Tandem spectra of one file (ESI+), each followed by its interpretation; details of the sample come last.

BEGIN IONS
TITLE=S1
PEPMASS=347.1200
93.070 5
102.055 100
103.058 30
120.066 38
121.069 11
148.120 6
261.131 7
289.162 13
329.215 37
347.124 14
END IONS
Small ions: 120.066 C4H10NO3+, 102.055 C4H8NO2+, 93.070 C7H9+. No confident formula. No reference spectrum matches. Retention time: 4.1 min.

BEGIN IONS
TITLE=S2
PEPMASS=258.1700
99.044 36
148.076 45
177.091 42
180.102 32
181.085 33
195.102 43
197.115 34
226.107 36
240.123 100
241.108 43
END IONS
Best ion formula, uncertain: C13H24NO4+. Retention time: 3.9 min.

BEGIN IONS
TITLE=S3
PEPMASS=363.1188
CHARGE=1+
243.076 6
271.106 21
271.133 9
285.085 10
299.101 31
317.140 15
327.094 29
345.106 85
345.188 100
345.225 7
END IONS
Composition C17H19N2O7+; not identified further. A better scan would help confirm this. Retention time: 4.3 min.

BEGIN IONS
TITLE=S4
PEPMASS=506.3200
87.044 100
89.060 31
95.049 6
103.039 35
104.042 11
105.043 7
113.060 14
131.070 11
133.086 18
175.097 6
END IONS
Small ions: 133.086 C6H13O3+, 131.070 C6H11O3+, 113.060 C6H9O2+, 103.039 C4H7O3+, 95.049 C6H7O+, 89.060 C4H9O2+, 87.044 C4H7O2+. Often a marker: 133.086 (polyethylene glycol unit), 89.060 (polyethylene glycol unit); isomers are possible. No confident formula. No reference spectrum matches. Retention time: 4.2 min.

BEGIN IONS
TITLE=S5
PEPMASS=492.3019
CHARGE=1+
87.044 100 C4H7O2+
89.060 26 C4H9O2+
95.049 4 C6H7O+
113.060 18 C6H9O2+
131.070 13 C6H11O3+
133.086 17 C6H13O3+
157.086 5 C8H13O3+
175.097 6 C8H15O4+
177.112 4 C8H17O4+
439.253 3
END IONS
Tentatively OCCOCCOCCOCCOCCOOCCOCCOCCOCCOCCO or a related isomer (C20H42O12, [M+NH4]+). Likely class: Organooxygen compounds. Retention time: 3.8 min.
Possible structures for C20H42O12 [M+NH4]+ (probability): OCCOCCOCCOCCOCCOOCCOCCOCCOCCOCCO (0.20) | other (0.80)

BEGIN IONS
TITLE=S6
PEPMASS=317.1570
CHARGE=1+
100.076 1
217.105 31 C8H18NaO5+
245.136 22 C10H22NaO5+
259.117 2
299.169 1
317.156 100 C13H26NaO7+ precursor
END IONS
Ion C13H26NaO7+, likely [M+Na]+ of C13H26O7; structure open. Retention time: 4.2 min.
Possible structures for C13H26O7 [M+Na]+ (probability): CCOCCOCCOCCOCCOCCC(=O)O (0.22) | CCOC(=O)CCOCCOCCOCCOCCO (0.04) | other (0.74)

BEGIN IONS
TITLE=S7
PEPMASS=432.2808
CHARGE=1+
87.044 6 C4H7O2+
89.060 100 C4H9O2+
133.086 68 C6H13O3+
177.112 21 C8H17O4+
415.255 18 C18H39O10+
END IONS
[M+NH4]+ of C18H38O10, probably Nonaethylene glycol, OCCOCCOCCOCCOCCOCCOCCOCCOCCO. Retention time: 3.8 min.
Possible structures for C18H38O10 [M+NH4]+ (probability): Nonaethylene glycol, OCCOCCOCCOCCOCCOCCOCCOCCOCCO (0.88) | other (0.12)

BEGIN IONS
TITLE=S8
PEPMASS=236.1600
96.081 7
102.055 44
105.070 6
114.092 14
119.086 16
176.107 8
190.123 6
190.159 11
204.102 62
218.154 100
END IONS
Small ions: 114.092 C6H12NO+, 102.055 C4H8NO2+. No confident formula. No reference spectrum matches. Retention time: 3.9 min.

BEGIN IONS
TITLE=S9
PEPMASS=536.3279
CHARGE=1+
87.044 100 C4H7O2+
89.060 34 C4H9O2+
95.049 5 C6H7O+
113.060 20 C6H9O2+
117.091 3
131.070 13 C6H11O3+
133.086 20 C6H13O3+
157.086 3
175.097 5 C8H15O4+
177.113 5 C8H17O4+
END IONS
Ion C22H50NO13+, likely [M+NH4]+ of C22H46O13; structure open. Likely class: Organooxygen compounds. Retention time: 4.0 min.

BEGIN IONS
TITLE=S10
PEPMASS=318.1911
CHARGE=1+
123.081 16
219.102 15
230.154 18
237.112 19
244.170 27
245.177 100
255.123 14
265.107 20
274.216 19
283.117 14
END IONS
Composition C15H28NO6+; not identified further. A better scan would help confirm this. Retention time: 3.9 min.

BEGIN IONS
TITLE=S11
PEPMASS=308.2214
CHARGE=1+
246.222 21 C17H28N+
264.232 100 C17H30NO+
308.222 86 C18H30NO3+ precursor
END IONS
Best ion formula, uncertain: C18H30NO3+. Another ion of the same compound would help confirm this. Retention time: 4.3 min.

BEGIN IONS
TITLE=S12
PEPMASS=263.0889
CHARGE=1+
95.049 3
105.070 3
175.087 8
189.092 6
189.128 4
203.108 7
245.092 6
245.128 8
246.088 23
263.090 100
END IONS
Small ions: 105.070 C8H9+, 95.049 C6H7O+. No confident formula. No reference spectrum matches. Retention time: 3.9 min.

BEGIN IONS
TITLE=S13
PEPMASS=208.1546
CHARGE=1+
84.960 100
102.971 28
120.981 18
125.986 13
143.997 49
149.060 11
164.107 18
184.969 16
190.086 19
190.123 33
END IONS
Best ion formula, uncertain: C9H22NO4+. The call may need more than this one scan. Much of the strong signal is not assigned to this ion. Retention time: 3.7 min.

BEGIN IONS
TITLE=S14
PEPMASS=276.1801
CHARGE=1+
91.054 52 C7H7+
115.075 68 C6H11O2+
123.081 53 C8H11O+
149.096 70 C10H13O+
155.071 77
195.102 34 C11H15O3+
205.123 29 C13H17O2+
213.112 94 C11H17O4+
223.133 100 C13H19O3+
244.170 43
END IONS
Ion C13H26NO5+, likely [M+NH4]+ of C13H22O5; structure open. Retention time: 4.0 min.

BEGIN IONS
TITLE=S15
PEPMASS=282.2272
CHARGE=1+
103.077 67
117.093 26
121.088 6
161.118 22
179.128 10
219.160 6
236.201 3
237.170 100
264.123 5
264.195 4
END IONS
Precursor loses C2H7N to 237.170. No confident formula. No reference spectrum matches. Retention time: 3.8 min.

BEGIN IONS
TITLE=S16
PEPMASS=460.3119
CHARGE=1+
87.044 5 C4H7O2+
89.060 100 C4H9O2+
122.071 3
131.070 5 C6H11O3+
133.086 95 C6H13O3+
177.113 28 C8H17O4+
221.138 6 C10H21O5+
327.201 3
415.255 36 C18H39O10+
447.350 3
END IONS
[M+NH4]+ of C20H42O10; best candidate, uncertain: PEG-10EO, CCOCCOCCOCCOCCOCCOCCOCCOCCOCCO. Likely class: Organooxygen compounds. Retention time: 3.8 min.
Possible structures for C20H42O10 [M+NH4]+ (probability): PEG-10EO, CCOCCOCCOCCOCCOCCOCCOCCOCCOCCO (0.55) | other (0.45)

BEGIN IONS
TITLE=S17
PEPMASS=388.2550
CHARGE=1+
87.044 100 C4H7O2+
89.060 8 C4H9O2+
95.049 4
113.060 9 C6H9O2+
131.070 28 C6H11O3+
133.086 5 C6H13O3+
175.097 7 C8H15O4+
219.123 16
307.176 7 C14H27O7+
388.250 18 C16H38NO9+ precursor
END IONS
[M+NH4]+ of C16H34O9; best candidate, uncertain: Octaethylene glycol, OCCOCCOCCOCCOCCOCCOCCOCCO. Likely class: Organooxygen compounds. Retention time: 4.3 min.
Possible structures for C16H34O9 [M+NH4]+ (probability): Octaethylene glycol, OCCOCCOCCOCCOCCOCCOCCOCCO (0.59) | other (0.41)

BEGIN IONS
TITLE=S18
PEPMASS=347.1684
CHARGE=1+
261.131 38 C10H22NaO6+
289.126 10 C11H22NaO7+
347.169 100 C14H28NaO8+ precursor
END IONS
Best ion formula, uncertain: C14H28NaO8+. Another ion of the same compound would help confirm this. Retention time: 3.8 min.

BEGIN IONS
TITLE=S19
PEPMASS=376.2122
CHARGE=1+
85.065 6 C5H9O+
232.134 4 C14H18NO2+
234.149 9 C14H20NO2+
258.149 11 C16H20NO2+
275.154 6
276.159 11 C16H22NO3+
316.191 5 C19H26NO3+
340.191 5 C21H26NO3+
358.203 15
376.213 100 C21H30NO5+ precursor
END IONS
Composition C21H30NO5+; not identified further. Retention time: 4.0 min.

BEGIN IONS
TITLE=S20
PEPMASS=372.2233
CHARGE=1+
87.044 4
89.060 31 C4H9O2+
103.039 5 C4H7O3+
103.075 4
117.055 100 C5H9O3+
133.086 23 C6H13O3+
161.081 10 C7H13O4+
177.112 5 C8H17O4+
355.197 9 C15H31O9+
372.221 4 C15H34NO9+ precursor
END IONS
[M+NH4]+ of C15H30O9, probably COC(=O)COCCOCCOCCOCCOCCOCCO. Retention time: 4.1 min.
Possible structures for C15H30O9 [M+NH4]+ (probability): COC(=O)COCCOCCOCCOCCOCCOCCO (0.73) | O=C(O)CCOCCOCCOCCOCCOCCOCCO (0.05) | other (0.22)

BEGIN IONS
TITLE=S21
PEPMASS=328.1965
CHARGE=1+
89.060 26 C4H9O2+
103.039 5 C4H7O3+
103.075 6 C5H11O2+
117.055 100 C5H9O3+
133.086 16 C6H13O3+
161.081 8 C7H13O4+
177.113 6 C8H17O4+
310.128 5
311.170 16 C13H27O8+
END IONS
[M+NH4]+ of C13H26O8, probably COC(=O)COCCOCCOCCOCCOCCO. Likely class: Carboxylic acids and derivatives. Retention time: 3.8 min.
Possible structures for C13H26O8 [M+NH4]+ (probability): COC(=O)COCCOCCOCCOCCOCCO (0.73) | other (0.27)

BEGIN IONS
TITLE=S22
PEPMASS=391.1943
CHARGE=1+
149.024 49 C8H5O3+
167.034 5 C8H7O4+
271.071 6
299.066 14
305.156 27 C12H26NaO7+
333.152 16 C13H26NaO8+
391.195 100 C16H32NaO9+ precursor
END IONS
Best ion formula, uncertain: C16H32NaO9+. Retention time: 4.1 min.
Possible structures for C16H32O9 [M+Na]+ (probability): O=C(O)CCCOCCOCCOCCOCCOCCOCCO (in silico) (0.13) | other (0.87)

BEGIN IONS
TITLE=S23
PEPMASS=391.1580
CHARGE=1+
149.023 12 C8H5O3+
167.034 1 C8H7O4+
333.152 35 C13H26NaO8+
391.155 100 C15H28NaO10+ precursor
END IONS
Ion C15H28NaO10+, likely [M+Na]+ of C15H28O10; structure open. A better scan would help confirm this. Retention time: 4.2 min.
Possible structures for C15H28O10 [M+Na]+ (probability): COC(=O)COCCOCCOCCOCCOCCOCC(=O)O (0.28) | other (0.72)

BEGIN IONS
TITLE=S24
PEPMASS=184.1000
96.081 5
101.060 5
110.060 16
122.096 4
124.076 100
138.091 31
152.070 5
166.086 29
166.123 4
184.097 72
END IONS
No confident formula. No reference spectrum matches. Retention time: 3.9 min.

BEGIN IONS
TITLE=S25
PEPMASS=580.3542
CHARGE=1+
87.044 100 C4H7O2+
89.060 42 C4H9O2+
95.049 5 C6H7O+
113.060 23 C6H9O2+
117.091 4
131.070 14 C6H11O3+
133.086 26 C6H13O3+
157.086 6 C8H13O3+
175.097 5 C8H15O4+
177.112 6 C8H17O4+
END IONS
Best ion formula, uncertain: C24H54NO14+. Retention time: 4.2 min.
Possible structures for C24H50O14 [M+NH4]+ (probability): OCCOCCOCCOCCOCCOCCOCCOCCOCCOCCOCCOCCOO (0.20) | OCCOCCOCCOCCOCCOCCOOCCOCCOCCOCCOCCOCCO (0.04) | other (0.76)

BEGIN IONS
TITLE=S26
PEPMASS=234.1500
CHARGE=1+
111.044 7 C6H7O2+
111.081 7 C7H11O+
125.096 7 C8H13O+
146.097 4 C10H12N+
153.091 7 C9H13O2+
171.102 12
181.086 4
199.097 13
217.108 2
234.149 100 C14H20NO2+ precursor
END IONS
Best ion formula, uncertain: C14H20NO2+. Retention time: 3.8 min.

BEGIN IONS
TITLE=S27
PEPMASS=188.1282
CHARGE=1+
83.086 10 C6H11+
97.101 25 C7H13+
107.086 31 C8H11+
124.112 15 C8H14N+
125.096 35 C8H13O+
135.080 25 C9H11O+
142.123 21 C8H16NO+
152.107 9 C9H14NO+
153.091 18 C9H13O2+
170.118 100 C9H16NO2+
END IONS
[M+H]+ of C9H17NO3; best candidate, uncertain: 9-amino-9-oxononanoic acid, NC(=O)CCCCCCCC(=O)O. Retention time: 4.0 min.
Possible structures for C9H17NO3 [M+H]+ (probability): 9-amino-9-oxononanoic acid, NC(=O)CCCCCCCC(=O)O (0.53) | 8-amino-7-oxononanoic acid, CC(N)C(=O)CCCCCC(=O)O (0.07) | 8-amino-2-methyl-8-oxooctanoic acid, CC(CCCCCC(N)=O)C(=O)O (0.05) | other (0.35)

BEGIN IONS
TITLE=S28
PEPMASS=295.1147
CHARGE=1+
163.112 6 C11H15O+
189.091 4 C12H13O2+
203.107 4 C13H15O2+
207.099 6 C10H16NaO3+
231.101 6
237.110 17 C11H18NaO4+
249.109 6
263.139 7
277.110 5
295.115 100 C13H20NaO6+ precursor
END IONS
Best ion formula, uncertain: C13H20NaO6+. A better scan would help confirm this. Retention time: 4.0 min.

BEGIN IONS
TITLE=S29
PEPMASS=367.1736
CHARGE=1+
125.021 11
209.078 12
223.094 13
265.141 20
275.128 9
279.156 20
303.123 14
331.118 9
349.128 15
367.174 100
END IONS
No confident formula. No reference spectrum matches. Retention time: 4.3 min.

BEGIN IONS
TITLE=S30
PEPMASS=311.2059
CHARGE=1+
89.060 100 C4H9O2+
103.075 18 C5H11O2+
133.086 53 C6H13O3+
147.102 8 C7H15O3+
177.112 8 C8H17O4+
195.123 21 C8H19O5+
219.102 6
247.096 6
293.102 7
311.204 11 C14H31O7+ precursor
END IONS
Ion C14H31O7+, likely [M+H]+ of C14H30O7; structure open. Retention time: 3.9 min.

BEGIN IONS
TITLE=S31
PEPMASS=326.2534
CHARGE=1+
89.060 100 C4H9O2+
101.060 13 C5H9O2+
103.075 59 C5H11O2+
147.102 72 C7H15O3+
161.117 17 C8H17O3+
205.143 18
264.232 13
281.196 61 C13H29O6+
282.243 21
308.150 10
END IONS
Best ion formula, uncertain: C15H36NO6+. Retention time: 4.3 min.

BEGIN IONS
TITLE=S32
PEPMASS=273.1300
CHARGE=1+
101.060 7 C5H9O2+
109.065 11 C7H9O+
111.044 7 C6H7O2+
121.101 6 C9H13+
123.081 6 C8H11O+
127.076 9 C7H11O2+
139.112 7 C9H15O+
169.086 23 C9H13O3+
201.110 18 C8H18NaO4+
273.131 100 C11H22NaO6+ precursor
END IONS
Best ion formula, uncertain: C11H22NaO6+. A better scan would help confirm this. Retention time: 3.8 min.

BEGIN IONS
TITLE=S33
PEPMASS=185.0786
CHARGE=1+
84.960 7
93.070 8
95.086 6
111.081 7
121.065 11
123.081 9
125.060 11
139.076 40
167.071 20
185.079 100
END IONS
Composition C7H14NaO4+; not identified further. Another ion of the same compound would help confirm this. Retention time: 3.7 min.

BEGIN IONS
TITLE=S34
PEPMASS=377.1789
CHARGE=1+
305.157 39 C12H26NaO7+
319.137 2 C12H24NaO8+
319.172 13 C13H28NaO7+
359.119 2
377.178 100 C15H30NaO9+ precursor
END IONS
Best ion formula, uncertain: C15H30NaO9+. Retention time: 3.8 min.
Possible structures for C15H30O9 [M+Na]+ (probability): O=C(O)CCOCCOCCOCCOCCOCCOCCO (0.43) | other (0.57)

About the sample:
Organism or sample type: Pseudo-nitzschia subpacifica
Acquired on: Q-Exactive
Sample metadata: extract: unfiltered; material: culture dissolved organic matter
Dataset: Pseudonitzschia Metabolomes
Keywords: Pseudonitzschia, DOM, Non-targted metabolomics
